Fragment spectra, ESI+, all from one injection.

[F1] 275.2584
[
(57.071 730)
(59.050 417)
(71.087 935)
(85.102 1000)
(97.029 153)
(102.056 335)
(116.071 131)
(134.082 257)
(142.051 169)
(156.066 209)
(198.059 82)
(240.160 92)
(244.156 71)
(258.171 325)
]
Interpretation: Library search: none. No formula scored well. Fragments with one fitting formula: 85.102 C6H13+, 71.087 C5H11+. It comes off at 83 s.

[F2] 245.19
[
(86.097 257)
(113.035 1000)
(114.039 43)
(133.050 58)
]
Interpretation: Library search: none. No formula scored well. It comes off at 299 s.

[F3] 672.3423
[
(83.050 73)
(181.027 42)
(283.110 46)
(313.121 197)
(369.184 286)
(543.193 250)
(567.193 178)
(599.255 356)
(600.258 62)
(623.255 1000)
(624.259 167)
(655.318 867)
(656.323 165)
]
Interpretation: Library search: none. No formula scored well. Fragments with one fitting formula: 83.050 C5H7O+. It comes off at 66 s.

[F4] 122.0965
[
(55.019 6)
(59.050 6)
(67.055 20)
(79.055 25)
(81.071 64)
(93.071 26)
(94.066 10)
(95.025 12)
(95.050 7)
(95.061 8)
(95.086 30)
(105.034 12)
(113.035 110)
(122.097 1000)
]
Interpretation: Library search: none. No formula scored well. Fragments with one fitting formula: 95.086 C7H11+, 94.066 C6H8N+, 93.071 C7H9+, 81.071 C6H9+, 79.055 C6H7+, 67.055 C5H7+. It comes off at 103 s.

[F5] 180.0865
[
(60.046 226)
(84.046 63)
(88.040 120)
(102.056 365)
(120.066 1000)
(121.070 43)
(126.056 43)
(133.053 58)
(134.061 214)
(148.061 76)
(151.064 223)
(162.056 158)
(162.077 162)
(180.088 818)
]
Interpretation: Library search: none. No formula scored well. Fragments with one fitting formula: 120.066 C4H10NO3+, 102.056 C4H8NO2+, 88.040 C3H6NO2+. It comes off at 238 s.

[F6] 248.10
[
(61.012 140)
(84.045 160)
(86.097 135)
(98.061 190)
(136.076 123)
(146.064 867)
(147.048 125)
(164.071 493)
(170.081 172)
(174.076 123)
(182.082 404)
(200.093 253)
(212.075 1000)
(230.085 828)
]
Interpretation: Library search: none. No formula scored well. Fragments with one fitting formula: 98.061 C5H8NO+, 86.097 C5H12N+, 84.045 C4H6NO+. Possible markers: 84.045 (glutamate or glutamine fragment). It comes off at 235 s.

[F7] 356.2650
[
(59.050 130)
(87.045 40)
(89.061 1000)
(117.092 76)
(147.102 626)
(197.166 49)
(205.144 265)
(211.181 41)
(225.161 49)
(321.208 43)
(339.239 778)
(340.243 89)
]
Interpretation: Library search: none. No formula scored well. Fragments with one fitting formula: 117.092 C6H13O2+, 89.061 C4H9O2+. Possible markers: 89.061 (polyethylene glycol unit). It comes off at 82 s.

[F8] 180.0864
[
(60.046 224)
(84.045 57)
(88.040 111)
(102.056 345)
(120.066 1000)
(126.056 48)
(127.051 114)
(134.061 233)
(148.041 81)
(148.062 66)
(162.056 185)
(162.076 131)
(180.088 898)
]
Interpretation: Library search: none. No formula scored well. Fragments with one fitting formula: 120.066 C4H10NO3+, 102.056 C4H8NO2+, 88.040 C3H6NO2+. It comes off at 205 s.

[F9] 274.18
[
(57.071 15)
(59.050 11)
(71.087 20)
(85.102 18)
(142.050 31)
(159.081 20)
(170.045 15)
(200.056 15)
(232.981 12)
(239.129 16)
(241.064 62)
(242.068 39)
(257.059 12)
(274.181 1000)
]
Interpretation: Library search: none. No formula scored well. Fragments with one fitting formula: 85.102 C6H13+, 71.087 C5H11+, 59.050 C3H7O+, 57.071 C4H9+. It comes off at 102 s.

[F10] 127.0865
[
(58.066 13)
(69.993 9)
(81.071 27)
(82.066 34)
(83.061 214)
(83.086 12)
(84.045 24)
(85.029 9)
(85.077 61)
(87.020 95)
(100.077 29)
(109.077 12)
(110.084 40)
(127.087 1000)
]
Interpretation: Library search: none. No formula scored well. Fragments with one fitting formula: 109.077 C6H9N2+, 100.077 C5H10NO+, 85.077 C4H9N2+, 84.045 C4H6NO+, 83.086 C6H11+, 83.061 C4H7N2+, 82.066 C5H8N+, 81.071 C6H9+, 58.066 C3H8N+. It comes off at 218 s.

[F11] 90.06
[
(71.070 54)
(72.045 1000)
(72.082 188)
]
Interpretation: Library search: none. No formula scored well. It comes off at 249 s.

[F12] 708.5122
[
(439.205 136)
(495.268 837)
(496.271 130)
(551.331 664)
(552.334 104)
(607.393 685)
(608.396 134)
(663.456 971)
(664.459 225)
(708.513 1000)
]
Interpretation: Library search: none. No formula scored well. It comes off at 69 s.

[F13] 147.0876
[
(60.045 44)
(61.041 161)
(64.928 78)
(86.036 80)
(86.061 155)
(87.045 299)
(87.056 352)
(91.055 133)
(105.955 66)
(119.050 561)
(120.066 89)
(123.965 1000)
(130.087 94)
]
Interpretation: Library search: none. No formula scored well. Fragments with one fitting formula: 87.056 C3H7N2O+. It comes off at 342 s.

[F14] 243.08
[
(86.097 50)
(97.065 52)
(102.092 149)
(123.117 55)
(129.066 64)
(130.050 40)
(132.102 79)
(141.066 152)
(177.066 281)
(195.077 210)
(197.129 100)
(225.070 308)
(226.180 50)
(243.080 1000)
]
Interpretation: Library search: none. No formula scored well. Fragments with one fitting formula: 141.066 C6H9N2O2+, 130.050 C5H8NO3+, 129.066 C5H9N2O2+, 123.117 C9H15+, 102.092 C5H12NO+, 97.065 C6H9O+, 86.097 C5H12N+. Possible markers: 86.097 (leucine or isoleucine immonium). It comes off at 284 s.

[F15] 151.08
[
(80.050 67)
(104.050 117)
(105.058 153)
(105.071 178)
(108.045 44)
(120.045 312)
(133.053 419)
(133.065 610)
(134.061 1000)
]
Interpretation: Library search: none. No formula scored well. It comes off at 147 s.

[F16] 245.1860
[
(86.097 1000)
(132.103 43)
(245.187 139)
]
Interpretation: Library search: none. No formula scored well. Fragments with one fitting formula: 86.097 C5H12N+. Possible markers: 86.097 (leucine or isoleucine immonium). It comes off at 277 s.

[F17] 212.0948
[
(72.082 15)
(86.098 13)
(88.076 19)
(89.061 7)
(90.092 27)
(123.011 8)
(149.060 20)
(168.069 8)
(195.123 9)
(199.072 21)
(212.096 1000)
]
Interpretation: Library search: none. No formula scored well. Fragments with one fitting formula: 90.092 C4H12NO+, 89.061 C4H9O2+, 88.076 C4H10NO+, 86.098 C5H12N+, 72.082 C4H10N+. Possible markers: 89.061 (polyethylene glycol unit), 86.098 (leucine or isoleucine immonium). It comes off at 209 s.

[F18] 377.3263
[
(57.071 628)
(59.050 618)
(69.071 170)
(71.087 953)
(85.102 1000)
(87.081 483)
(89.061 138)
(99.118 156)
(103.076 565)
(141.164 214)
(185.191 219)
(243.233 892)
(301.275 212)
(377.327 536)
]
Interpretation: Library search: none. No formula scored well. Fragments with one fitting formula: 141.164 C10H21+, 103.076 C5H11O2+, 99.118 C7H15+, 89.061 C4H9O2+, 87.081 C5H11O+, 85.102 C6H13+, 71.087 C5H11+, 69.071 C5H9+. It comes off at 73 s.

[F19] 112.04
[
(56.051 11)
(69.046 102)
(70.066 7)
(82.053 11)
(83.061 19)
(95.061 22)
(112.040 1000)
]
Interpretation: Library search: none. No formula scored well. Fragments with one fitting formula: 56.051 C3H6N+. It comes off at 171 s.

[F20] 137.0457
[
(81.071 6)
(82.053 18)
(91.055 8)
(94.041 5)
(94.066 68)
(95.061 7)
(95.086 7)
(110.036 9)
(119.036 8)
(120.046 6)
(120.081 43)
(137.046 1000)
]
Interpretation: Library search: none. No formula scored well. It comes off at 398 s.

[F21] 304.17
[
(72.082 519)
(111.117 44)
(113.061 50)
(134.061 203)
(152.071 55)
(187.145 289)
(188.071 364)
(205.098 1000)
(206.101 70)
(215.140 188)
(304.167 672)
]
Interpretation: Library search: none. No formula scored well. Fragments with one fitting formula: 113.061 C6H9O2+, 72.082 C4H10N+. It comes off at 392 s.

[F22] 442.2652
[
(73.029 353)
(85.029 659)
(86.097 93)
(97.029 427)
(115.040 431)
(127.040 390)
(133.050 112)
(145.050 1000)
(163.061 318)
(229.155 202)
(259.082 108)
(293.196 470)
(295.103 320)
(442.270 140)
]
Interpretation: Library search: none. No formula scored well. Fragments with one fitting formula: 127.040 C6H7O3+, 115.040 C5H7O3+, 97.029 C5H5O2+, 86.097 C5H12N+, 85.029 C4H5O2+, 73.029 C3H5O2+. It comes off at 150 s.

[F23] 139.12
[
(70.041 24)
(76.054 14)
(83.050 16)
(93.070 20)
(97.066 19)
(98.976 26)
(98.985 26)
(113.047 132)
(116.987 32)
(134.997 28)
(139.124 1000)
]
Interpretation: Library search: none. No formula scored well. It comes off at 55 s.

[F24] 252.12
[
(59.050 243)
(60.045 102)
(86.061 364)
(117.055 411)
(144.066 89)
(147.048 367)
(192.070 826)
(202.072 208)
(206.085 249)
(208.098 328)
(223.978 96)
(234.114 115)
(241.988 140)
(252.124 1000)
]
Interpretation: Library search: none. No formula scored well. Fragments with one fitting formula: 144.066 C6H10NO3+, 117.055 C5H9O3+, 86.061 C4H8NO+, 60.045 C2H6NO+. It comes off at 146 s.

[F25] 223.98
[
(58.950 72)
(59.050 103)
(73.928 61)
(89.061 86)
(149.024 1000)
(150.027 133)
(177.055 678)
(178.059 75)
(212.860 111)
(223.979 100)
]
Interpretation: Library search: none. No formula scored well. It comes off at 48 s.

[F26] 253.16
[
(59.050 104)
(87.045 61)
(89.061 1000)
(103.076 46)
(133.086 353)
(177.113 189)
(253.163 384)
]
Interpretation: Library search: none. No formula scored well. Fragments with one fitting formula: 133.086 C6H13O3+, 89.061 C4H9O2+. Possible markers: 133.086 (polyethylene glycol unit), 89.061 (polyethylene glycol unit). It comes off at 90 s.

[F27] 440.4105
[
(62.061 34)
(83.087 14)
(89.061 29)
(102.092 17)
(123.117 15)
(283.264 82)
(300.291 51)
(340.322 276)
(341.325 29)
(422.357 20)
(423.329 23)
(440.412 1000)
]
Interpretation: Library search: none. No formula scored well. Fragments with one fitting formula: 123.117 C9H15+, 102.092 C5H12NO+, 89.061 C4H9O2+, 83.087 C6H11+, 62.061 C2H8NO+. It comes off at 78 s.

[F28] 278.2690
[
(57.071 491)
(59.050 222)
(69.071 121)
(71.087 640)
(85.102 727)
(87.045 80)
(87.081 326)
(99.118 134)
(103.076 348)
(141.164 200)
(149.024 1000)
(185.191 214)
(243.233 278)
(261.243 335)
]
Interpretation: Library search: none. No formula scored well. Fragments with one fitting formula: 71.087 C5H11+, 69.071 C5H9+, 59.050 C3H7O+, 57.071 C4H9+. It comes off at 75 s.

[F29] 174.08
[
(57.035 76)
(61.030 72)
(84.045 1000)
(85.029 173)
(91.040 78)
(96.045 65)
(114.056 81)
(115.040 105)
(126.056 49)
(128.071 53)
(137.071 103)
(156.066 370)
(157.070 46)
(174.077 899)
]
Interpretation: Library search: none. No formula scored well. It comes off at 360 s.

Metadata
Sample origin: Avena barbata
Instrument: Q Exactive
Preparation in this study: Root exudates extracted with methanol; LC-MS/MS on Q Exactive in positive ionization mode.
This injection: extract: methanol; setting: hydroponic culture; time: 6 weeks; material: root exudate; method: positive mode, MS/MS, Q Exactive
Title: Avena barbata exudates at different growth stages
